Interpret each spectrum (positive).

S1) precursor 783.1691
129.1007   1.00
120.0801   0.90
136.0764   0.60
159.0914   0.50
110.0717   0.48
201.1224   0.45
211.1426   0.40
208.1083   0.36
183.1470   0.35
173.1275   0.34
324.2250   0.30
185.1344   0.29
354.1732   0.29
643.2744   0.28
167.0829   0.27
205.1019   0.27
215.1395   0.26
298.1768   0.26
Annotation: Fragments with one fitting formula: 136.0764 C8H10NO+, 120.0801 C8H10N+. Possible markers: 136.0764 (tyrosine immonium), 120.0801 (phenylalanine immonium). RT = 413 s

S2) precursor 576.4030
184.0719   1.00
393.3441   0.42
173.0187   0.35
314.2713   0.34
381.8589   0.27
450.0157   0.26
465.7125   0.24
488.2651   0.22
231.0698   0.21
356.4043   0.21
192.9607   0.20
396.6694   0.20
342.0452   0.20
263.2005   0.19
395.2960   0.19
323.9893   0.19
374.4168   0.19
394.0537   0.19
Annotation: Ion formula probably C30H59NO7P+. This scan alone may not settle the call. Some main peaks are unassigned, so the spectrum may be mixed. RT = 596 s

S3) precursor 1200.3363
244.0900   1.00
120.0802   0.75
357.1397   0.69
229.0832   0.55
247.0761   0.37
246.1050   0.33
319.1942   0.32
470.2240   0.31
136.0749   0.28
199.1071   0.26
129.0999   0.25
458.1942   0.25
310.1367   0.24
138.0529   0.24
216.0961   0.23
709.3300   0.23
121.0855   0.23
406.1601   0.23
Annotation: Fragments with one fitting formula: 120.0802 C8H10N+. Possible markers: 120.0802 (phenylalanine immonium). RT = 434 s

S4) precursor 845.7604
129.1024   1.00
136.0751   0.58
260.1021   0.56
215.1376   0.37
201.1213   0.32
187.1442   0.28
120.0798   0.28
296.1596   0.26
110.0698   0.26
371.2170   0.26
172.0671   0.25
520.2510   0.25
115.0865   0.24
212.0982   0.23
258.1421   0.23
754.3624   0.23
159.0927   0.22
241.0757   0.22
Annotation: Fragments with one fitting formula: 115.0865 C5H11N2O+. RT = 368 s

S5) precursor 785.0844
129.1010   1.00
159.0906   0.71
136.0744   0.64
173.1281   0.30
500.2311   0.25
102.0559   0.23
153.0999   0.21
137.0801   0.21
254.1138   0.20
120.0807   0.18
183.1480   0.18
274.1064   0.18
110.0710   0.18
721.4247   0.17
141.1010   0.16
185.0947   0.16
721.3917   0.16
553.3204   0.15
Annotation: Fragments with one fitting formula: 120.0807 C8H10N+, 102.0559 C4H8NO2+. Possible markers: 120.0807 (phenylalanine immonium). RT = 391 s

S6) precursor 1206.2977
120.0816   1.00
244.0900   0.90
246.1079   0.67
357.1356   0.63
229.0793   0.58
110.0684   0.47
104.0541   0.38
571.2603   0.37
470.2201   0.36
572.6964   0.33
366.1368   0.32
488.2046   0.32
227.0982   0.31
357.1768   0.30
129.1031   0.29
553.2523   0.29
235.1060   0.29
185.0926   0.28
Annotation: Fragments with one fitting formula: 129.1031 C6H13N2O+, 120.0816 C8H10N+. Possible markers: 120.0816 (phenylalanine immonium). RT = 427 s

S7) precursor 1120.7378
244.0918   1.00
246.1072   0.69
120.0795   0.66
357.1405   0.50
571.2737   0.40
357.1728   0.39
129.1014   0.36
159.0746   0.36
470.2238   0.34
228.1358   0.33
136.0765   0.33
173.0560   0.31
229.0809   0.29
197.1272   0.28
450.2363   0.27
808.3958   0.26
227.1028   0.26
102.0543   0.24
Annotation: Fragments with one fitting formula: 136.0765 C8H10NO+, 102.0543 C4H8NO2+. Possible markers: 136.0765 (tyrosine immonium). RT = 422 s

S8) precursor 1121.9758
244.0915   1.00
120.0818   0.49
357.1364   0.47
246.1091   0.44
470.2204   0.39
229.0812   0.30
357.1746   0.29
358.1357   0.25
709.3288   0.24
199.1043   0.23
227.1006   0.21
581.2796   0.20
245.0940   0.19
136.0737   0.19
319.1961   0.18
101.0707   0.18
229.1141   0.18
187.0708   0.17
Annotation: Fragments with one fitting formula: 101.0707 C4H9N2O+. RT = 425 s

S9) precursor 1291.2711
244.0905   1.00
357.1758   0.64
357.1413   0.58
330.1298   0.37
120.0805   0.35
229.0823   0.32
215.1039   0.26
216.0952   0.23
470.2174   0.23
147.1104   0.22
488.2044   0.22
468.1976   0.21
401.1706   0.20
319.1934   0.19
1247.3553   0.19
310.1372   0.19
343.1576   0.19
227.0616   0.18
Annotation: Fragments with one fitting formula: 120.0805 C8H10N+. Possible markers: 120.0805 (phenylalanine immonium). RT = 429 s

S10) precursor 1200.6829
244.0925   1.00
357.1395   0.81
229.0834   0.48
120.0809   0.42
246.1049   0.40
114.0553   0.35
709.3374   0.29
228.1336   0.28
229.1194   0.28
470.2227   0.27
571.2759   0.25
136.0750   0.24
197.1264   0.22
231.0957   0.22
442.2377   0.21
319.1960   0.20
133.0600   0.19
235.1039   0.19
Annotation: Fragments with one fitting formula: 120.0809 C8H10N+, 114.0553 C5H8NO2+. Possible markers: 120.0809 (phenylalanine immonium). RT = 426 s

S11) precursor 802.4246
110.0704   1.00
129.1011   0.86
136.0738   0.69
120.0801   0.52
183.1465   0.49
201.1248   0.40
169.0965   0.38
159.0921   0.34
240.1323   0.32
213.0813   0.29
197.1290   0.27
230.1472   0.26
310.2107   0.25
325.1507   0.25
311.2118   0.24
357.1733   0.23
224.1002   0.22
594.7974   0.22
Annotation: Fragments with one fitting formula: 120.0801 C8H10N+. Possible markers: 120.0801 (phenylalanine immonium). RT = 419 s

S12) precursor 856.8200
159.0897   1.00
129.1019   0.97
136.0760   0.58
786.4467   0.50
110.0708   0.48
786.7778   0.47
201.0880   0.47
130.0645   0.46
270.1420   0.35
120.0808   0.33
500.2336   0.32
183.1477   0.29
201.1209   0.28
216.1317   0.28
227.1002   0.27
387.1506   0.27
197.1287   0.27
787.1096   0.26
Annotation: Fragments with one fitting formula: 136.0760 C8H10NO+, 130.0645 C9H8N+, 120.0808 C8H10N+. Possible markers: 136.0760 (tyrosine immonium), 130.0645 (indole methylene), 120.0808 (phenylalanine immonium). RT = 386 s

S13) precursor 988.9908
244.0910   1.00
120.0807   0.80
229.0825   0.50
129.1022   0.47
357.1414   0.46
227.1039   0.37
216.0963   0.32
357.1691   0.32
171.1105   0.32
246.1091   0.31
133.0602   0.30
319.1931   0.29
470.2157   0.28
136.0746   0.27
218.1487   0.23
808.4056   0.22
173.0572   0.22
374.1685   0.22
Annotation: Fragments with one fitting formula: 120.0807 C8H10N+. Possible markers: 120.0807 (phenylalanine immonium). RT = 428 s

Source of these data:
Source: Mus musculus
Acquired on: maXis
Preparation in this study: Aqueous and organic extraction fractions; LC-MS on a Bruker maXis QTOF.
Extract: aqueous
Title: Mouse dataset
Keywords: Mouse
MassIVE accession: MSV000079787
